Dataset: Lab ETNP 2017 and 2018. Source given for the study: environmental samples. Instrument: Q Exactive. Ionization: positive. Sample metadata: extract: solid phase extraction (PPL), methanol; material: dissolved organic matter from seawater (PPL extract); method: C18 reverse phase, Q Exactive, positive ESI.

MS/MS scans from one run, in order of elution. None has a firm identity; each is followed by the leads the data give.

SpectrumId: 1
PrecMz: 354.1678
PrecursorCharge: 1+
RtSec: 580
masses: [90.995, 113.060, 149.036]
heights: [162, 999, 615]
ion: ["C4H4K+", "C6H9O2+", "C7H10KO+"]
Interpretation: Best ion formula, uncertain: C16H29KNO5+. Another ion of the same compound would help confirm this.

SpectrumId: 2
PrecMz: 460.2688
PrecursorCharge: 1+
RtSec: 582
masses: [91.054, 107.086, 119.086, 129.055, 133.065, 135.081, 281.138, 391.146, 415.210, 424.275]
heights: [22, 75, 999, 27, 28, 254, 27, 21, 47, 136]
ion: [null, "C8H11+", "C9H11+", null, null, "C9H11O+", null, null, null, null]
Interpretation: Best ion formula, uncertain: C26H38NO6+. Another ion of the same compound would help confirm this.

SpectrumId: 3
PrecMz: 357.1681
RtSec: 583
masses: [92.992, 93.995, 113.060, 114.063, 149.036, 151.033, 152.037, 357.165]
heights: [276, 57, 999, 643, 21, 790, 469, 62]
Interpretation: Best ion formula, uncertain: C19H26NaO5+. Another ion of the same compound would help confirm this. Some main peaks are unassigned, so the spectrum may be mixed.

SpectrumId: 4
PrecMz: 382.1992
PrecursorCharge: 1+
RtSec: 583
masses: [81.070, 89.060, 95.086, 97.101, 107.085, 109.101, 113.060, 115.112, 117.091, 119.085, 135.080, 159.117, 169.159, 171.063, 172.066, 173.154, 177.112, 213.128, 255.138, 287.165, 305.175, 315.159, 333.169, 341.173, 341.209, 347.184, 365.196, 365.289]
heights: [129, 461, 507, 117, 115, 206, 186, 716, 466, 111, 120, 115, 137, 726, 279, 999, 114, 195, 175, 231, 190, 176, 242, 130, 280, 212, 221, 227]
ion: ["C6H9+", null, "C7H11+", "C7H13+", "C8H11+", "C8H13+", "C6H9O2+", "C7H15O+", "C6H13O2+", "C9H11+", "C9H11O+", "C12H15+", "C11H21O+", "C6H12NaO4+", null, "C10H21O2+", null, "C15H17O+ loss of C6H12NNaO3", "C17H19O2+ loss of C4H10NNaO2", null, "C18H25O4+ loss of C3H4NNa", "C19H23O4+ loss of C2H6NNa", null, "C19H26NaO4+ loss of C2H3N", null, null, "C21H28NNaO3+•", null]
Interpretation: Best ion formula, uncertain: C21H29NNaO4+. Another ion of the same compound would help confirm this.

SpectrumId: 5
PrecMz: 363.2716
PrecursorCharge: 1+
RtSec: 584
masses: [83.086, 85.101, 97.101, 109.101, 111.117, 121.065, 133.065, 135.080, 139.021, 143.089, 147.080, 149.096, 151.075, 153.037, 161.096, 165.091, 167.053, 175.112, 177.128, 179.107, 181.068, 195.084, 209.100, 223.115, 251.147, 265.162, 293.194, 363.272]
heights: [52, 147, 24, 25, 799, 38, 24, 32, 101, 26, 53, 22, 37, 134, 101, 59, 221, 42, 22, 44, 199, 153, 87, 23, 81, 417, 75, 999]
ion: ["C6H11+", "C6H13+", null, null, "C8H15+", "C8H9O+", null, null, "C7H7OS+", null, "C10H11O+", null, null, "C8H9OS+", "C11H13O+", null, "C9H11OS+ loss of C14H28", "C12H15O+ loss of C11H24S", null, null, "C10H13OS+ loss of C13H26", "C11H15OS+ loss of C12H24", "C12H17OS+ loss of C11H22", null, "C15H23OS+ loss of C8H16", "C16H25OS+ loss of C7H14", "C18H29OS+ loss of C5H10", "precursor"]
Interpretation: Best ion formula, uncertain: C23H39OS+.

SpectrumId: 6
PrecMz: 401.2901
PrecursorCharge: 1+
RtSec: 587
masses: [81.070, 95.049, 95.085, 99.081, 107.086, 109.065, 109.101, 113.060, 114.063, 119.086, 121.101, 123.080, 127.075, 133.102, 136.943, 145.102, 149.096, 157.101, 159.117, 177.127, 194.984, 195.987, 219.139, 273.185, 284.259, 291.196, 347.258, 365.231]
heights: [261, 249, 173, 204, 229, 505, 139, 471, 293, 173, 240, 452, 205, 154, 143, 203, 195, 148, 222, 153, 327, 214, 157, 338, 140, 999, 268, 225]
ion: ["C6H9+", "C6H7O+", "C7H11+", "C6H11O+", "C8H11+", "C7H9O+", "C8H13+", "C6H9O2+", null, "C9H11+", "C9H13+", "C8H11O+", "C7H11O2+", "C10H13+", null, "C11H13+", "C10H13O+", "C12H13+", "C12H15+", "C12H17O+", null, null, "C14H19O2+ loss of C8H22O4", null, null, null, "C22H35O3+ loss of 3 H2O", null]
Interpretation: Best ion formula, uncertain: C22H41O6+. This scan alone may not settle the call.

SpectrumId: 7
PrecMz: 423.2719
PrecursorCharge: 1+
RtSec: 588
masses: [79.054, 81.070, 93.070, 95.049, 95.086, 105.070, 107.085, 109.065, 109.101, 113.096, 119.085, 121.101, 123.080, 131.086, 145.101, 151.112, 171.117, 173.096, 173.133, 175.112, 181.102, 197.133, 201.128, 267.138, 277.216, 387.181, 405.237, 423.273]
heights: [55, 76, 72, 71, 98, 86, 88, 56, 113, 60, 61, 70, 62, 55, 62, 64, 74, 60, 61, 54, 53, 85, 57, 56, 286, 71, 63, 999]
ion: ["C6H7+", "C6H9+", "C7H9+", "C6H7O+", "C7H11+", "C8H9+", "C8H11+", "C7H9O+", "C8H13+", "C7H13O+", "C9H11+", "C9H13+", "C8H11O+", "C10H11+", "C11H13+", "C10H15O+", "C13H15+", "C12H13O+", "C13H17+", "C12H15O+", "C14H13+", "C15H17+", "C14H17O+", null, "C18H29O2+ loss of C4H11NaO4", null, null, "precursor"]
Interpretation: Best ion formula, uncertain: C22H40NaO6+. Another ion of the same compound would help confirm this.

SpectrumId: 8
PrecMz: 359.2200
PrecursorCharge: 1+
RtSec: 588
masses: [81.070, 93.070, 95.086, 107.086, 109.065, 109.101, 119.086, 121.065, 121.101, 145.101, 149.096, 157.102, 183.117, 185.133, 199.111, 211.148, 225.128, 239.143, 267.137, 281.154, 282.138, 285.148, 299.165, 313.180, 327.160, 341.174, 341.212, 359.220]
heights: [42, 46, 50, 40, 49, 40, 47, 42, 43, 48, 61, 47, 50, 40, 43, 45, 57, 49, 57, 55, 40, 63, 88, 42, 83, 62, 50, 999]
ion: ["C6H9+", "C7H9+", "C7H11+", "C8H11+", "C7H9O+", "C8H13+", "C9H11+", "C8H9O+", "C9H13+", "C11H13+", "C10H13O+", "C12H13+", "C14H15+ loss of C6H17NaO4", "C14H17+ loss of C6H15NaO4", null, null, null, "C17H19O+ loss of C3H13NaO3", null, null, null, null, null, null, null, null, null, "precursor"]
Interpretation: Best ion formula, uncertain: C20H32NaO4+. Another ion of the same compound would help confirm this.
